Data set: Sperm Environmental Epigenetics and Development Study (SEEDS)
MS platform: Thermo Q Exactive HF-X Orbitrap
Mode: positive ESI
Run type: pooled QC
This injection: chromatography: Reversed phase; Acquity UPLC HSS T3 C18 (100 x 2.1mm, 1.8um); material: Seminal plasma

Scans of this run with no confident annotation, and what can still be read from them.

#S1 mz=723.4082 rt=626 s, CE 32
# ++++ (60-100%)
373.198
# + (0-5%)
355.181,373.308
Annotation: Tentative composition C40H60NaO10+.
Annotated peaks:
  373.198 C20H30NaO5+

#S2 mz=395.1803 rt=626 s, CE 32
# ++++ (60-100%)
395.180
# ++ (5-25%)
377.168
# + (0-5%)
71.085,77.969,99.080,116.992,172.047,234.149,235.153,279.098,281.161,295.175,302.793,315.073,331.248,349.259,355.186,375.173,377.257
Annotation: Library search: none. No formula scored well. Low-mass fragments fit 99.080 C6H11O+, 71.085 C5H11+.

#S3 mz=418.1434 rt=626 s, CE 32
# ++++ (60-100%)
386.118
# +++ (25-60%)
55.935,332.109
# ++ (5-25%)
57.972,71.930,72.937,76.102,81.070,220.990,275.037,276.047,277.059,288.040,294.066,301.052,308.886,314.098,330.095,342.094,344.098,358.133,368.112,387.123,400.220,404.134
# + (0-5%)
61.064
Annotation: Probably not a sample metabolite as such: iron adduct ion, FeC18H33NO4Cl+.

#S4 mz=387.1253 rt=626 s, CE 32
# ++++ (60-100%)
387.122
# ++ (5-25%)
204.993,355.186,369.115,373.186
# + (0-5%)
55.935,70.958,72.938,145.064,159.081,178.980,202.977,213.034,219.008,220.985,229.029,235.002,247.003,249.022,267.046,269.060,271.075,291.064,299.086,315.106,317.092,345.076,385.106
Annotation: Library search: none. No formula scored well. Precursor loses H2O to 369.115.

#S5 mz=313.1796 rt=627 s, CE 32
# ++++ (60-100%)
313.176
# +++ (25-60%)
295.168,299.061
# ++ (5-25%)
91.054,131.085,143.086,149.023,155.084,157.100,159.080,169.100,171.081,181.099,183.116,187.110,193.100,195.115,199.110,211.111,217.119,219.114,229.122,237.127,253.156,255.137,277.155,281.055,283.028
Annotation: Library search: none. No formula scored well. Precursor loses H2O to 295.168. Low-mass fragments fit 143.086 C11H11+, 91.054 C7H7+.

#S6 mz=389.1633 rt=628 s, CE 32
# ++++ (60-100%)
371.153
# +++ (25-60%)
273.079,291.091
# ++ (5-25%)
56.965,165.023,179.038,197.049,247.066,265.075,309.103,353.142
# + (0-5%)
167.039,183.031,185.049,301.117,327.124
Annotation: Reads as metal adduct ion.

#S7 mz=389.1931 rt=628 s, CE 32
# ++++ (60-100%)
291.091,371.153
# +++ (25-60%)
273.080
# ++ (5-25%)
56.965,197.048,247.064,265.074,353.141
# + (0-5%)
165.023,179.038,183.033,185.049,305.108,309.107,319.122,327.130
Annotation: Tentative composition C20H30NaO6+. This ion alone may not settle the call. The spectrum may be mixed.

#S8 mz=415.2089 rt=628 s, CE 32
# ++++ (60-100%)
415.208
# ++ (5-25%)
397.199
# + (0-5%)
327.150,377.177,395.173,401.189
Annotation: Tentative composition C22H32NaO6+.
Annotated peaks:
  415.208 C22H32NaO6+ precursor
  397.199 C22H30NaO5+ (loss of H2O)

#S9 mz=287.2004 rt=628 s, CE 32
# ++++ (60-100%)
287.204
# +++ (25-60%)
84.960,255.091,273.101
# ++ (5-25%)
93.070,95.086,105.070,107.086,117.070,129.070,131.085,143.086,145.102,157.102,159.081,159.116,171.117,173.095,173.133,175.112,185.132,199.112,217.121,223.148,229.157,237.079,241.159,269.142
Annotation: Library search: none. No formula scored well. Low-mass fragments fit 171.117 C13H15+, 145.102 C11H13+, 143.086 C11H11+, 131.085 C10H11+, 129.070 C10H9+, 117.070 C9H9+, 107.086 C8H11+, 105.070 C8H9+, 95.086 C7H11+, 93.070 C7H9+. The spectrum may be mixed.

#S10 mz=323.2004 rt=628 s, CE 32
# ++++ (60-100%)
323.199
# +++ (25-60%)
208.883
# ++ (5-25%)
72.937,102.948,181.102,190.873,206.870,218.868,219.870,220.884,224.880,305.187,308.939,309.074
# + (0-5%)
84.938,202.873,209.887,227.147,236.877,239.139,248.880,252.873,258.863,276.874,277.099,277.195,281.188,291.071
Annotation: The ion is C22H27O2+. A better scan would help confirm this. The spectrum may be mixed.

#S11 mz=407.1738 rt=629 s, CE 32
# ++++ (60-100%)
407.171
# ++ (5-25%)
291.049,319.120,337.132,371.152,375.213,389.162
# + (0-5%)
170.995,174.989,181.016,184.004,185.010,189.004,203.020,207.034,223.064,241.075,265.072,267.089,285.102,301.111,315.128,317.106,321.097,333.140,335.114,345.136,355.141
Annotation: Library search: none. Candidate ion formulas, none certain: C19H24FN4O5+ (74% of fragment height). Precursor loses 2 H2O to 371.152. The spectrum may be mixed.

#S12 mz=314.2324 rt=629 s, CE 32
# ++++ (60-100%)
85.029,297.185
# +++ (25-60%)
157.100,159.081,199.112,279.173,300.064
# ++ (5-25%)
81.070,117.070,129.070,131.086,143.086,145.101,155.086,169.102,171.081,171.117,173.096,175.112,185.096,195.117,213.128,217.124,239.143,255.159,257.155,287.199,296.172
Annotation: The ion is C17H32NO4+. Likely class: Fatty Acyls.
Annotated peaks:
  255.159 C14H23O4+ (loss of C3H9N)
  171.117 C13H15+
  171.081 C12H11O+
  169.102 C13H13+
  159.081 C11H11O+
  155.086 C12H11+
  145.101 C11H13+
  143.086 C11H11+
  131.086 C10H11+
  129.070 C10H9+
  117.070 C9H9+
  85.029 C4H5O2+
  81.070 C6H9+

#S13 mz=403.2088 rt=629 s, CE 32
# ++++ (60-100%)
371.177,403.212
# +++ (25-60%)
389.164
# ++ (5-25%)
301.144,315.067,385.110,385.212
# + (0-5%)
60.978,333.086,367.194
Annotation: Tentative composition C21H32NaO6+.

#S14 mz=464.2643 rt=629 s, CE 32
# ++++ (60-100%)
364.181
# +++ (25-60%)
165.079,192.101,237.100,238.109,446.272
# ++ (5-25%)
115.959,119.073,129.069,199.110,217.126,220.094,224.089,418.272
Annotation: Tentative composition C25H38NO7+. A better scan would help confirm this.

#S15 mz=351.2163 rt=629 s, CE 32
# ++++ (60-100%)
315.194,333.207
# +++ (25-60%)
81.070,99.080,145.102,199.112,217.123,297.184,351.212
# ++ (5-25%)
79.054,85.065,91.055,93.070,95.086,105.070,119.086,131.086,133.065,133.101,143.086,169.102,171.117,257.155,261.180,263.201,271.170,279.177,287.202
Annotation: Ion C20H31O5+, likely [M+H]+ of C20H30O5; structure open.
Annotated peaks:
  333.207 C20H29O4+ (loss of H2O)
  287.202 C19H27O2+ (loss of CH2O2 + H2O)
  271.170 C18H23O2+ (loss of C2H8O3)
  263.201 C17H27O2+ (loss of C3H4O3)
  217.123 C14H17O2+
  171.117 C13H15+
  169.102 C13H13+
  145.102 C11H13+
  143.086 C11H11+
  133.101 C10H13+
  133.065 C9H9O+
  131.086 C10H11+
  119.086 C9H11+
  105.070 C8H9+
  99.080 C6H11O+
  95.086 C7H11+
  93.070 C7H9+
  91.055 C7H7+
  85.065 C5H9O+
  81.070 C6H9+
  79.054 C6H7+

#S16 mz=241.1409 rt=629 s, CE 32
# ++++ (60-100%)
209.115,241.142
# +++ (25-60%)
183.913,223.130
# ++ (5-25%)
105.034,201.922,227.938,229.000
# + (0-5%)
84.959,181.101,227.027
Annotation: Tentative composition C17H19O+. What was isolated is the M+2 isotope of that ion.

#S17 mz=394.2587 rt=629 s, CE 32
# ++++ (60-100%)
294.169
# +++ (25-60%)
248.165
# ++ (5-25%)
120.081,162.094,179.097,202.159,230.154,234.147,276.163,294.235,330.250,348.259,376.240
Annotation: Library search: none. Candidate ion formulas, none certain: C22H36NO5+ (51% of fragment height). Under C22H36NO5+: main product ions: 294.169 C16H24NO4+, 248.165 C15H22NO2+, 230.154 C15H20NO+, 202.159 C14H20N+.

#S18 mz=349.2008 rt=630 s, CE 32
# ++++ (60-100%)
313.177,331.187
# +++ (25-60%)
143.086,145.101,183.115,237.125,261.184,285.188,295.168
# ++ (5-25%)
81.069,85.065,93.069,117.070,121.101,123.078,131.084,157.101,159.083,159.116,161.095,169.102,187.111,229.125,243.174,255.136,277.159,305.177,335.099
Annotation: The ion is C20H29O5+. A better scan would help confirm this.

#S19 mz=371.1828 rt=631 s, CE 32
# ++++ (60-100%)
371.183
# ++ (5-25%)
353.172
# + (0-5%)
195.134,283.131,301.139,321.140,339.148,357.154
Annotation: The ion is C20H28NaO5+. A better scan would help confirm this.
Annotated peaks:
  371.183 C20H28NaO5+ precursor
  353.172 C20H26NaO4+ (loss of H2O)
  283.131 C16H20NaO3+ (loss of C4H8O2)
